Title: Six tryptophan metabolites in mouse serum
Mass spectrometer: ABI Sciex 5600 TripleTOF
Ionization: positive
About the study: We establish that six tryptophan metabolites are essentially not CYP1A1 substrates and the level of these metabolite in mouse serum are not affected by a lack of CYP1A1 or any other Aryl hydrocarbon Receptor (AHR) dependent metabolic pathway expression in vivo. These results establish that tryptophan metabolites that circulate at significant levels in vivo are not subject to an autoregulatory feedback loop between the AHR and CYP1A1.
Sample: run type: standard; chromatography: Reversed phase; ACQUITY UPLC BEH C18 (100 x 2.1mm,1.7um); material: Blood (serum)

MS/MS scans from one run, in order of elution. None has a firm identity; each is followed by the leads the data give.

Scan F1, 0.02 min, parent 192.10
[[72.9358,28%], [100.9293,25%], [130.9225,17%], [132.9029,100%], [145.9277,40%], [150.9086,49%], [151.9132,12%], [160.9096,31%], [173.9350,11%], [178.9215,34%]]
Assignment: Reads as inorganic or metal-containing ion. Estimated probability 0.80.

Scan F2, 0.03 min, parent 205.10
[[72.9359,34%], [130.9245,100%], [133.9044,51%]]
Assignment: Reads as inorganic or metal-containing ion. This scan alone may not settle the call. Estimated probability 0.78.

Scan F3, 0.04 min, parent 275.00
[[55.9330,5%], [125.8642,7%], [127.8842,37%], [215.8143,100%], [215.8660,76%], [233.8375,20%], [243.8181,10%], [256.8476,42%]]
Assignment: Reads as inorganic or metal-containing ion. Estimated probability 0.80.
